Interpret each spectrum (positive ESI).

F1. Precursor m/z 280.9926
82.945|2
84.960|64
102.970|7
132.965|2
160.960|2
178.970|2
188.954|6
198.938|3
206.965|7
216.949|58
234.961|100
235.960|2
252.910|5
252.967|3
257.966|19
Likely inorganic or metal-containing ion. Eluted at 46 s.

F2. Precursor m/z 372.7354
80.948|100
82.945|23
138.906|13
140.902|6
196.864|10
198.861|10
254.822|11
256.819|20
Likely inorganic or metal-containing ion. Eluted at 17 s.

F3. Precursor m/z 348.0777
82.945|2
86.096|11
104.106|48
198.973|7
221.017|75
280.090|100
Formula: undetermined. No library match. Eluted at 16 s.

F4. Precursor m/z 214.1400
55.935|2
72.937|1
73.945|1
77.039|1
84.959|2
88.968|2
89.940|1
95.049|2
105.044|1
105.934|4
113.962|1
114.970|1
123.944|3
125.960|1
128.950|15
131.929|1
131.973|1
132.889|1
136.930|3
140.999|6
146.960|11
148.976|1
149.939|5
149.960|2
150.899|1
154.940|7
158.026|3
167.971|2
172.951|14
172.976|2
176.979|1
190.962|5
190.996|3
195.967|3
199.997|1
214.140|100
The ion is C9H21NNaO3+. This ion alone may not settle the call. Eluted at 21 s.

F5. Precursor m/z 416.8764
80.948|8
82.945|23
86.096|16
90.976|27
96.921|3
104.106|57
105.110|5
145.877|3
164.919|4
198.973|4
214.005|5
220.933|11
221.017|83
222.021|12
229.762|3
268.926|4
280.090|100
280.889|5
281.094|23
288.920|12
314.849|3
Formula: undetermined. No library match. Eluted at 15 s.

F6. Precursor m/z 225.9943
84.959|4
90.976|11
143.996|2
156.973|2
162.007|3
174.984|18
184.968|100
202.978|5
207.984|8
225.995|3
Likely inorganic or metal-containing ion. Eluted at 42 s.

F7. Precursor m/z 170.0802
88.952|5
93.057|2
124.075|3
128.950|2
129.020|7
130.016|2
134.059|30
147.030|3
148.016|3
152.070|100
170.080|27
[M+H]+ of C8H11NO3, probably pyridoxine, Cc1ncc(CO)c(CO)c1O. Class: Pyridines and derivatives. Eluted at 22 s.
Possible structures for C8H11NO3 [M+H]+ (probability): pyridoxine, Cc1ncc(CO)c(CO)c1O, p=0.88; none of these, p=0.12
Fragment ions: m/z 170.080 C8H12NO3+ (precursor); m/z 152.070 C8H10NO2+ (H2O lost); m/z 134.059 C8H8NO+ (2 H2O lost)

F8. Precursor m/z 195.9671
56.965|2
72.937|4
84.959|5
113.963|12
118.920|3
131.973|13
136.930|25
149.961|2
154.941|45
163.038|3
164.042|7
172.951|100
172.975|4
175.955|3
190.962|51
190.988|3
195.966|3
Likely inorganic or metal-containing ion. Eluted at 23 s.

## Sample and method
Source: Homo sapiens
Study design: Extracts of sunitinib-resistant clear cell renal cell carcinoma cells (Caki-1-SR) were treated with single drugs or an optimized four-drug combination, and compared with untreated control cells. Lipid and drug metabolites were profiled by LC-HRMS/MS in positive mode to understand the mechanism of the combination.
Run details: material: cancer cell extract; method: positive mode LC-MS, Q Exactive; treatment: sham control
Study: Identification of a high-order synergistic combination of repurposed drugs to treat sunitinib-resistant renal cell carcinoma
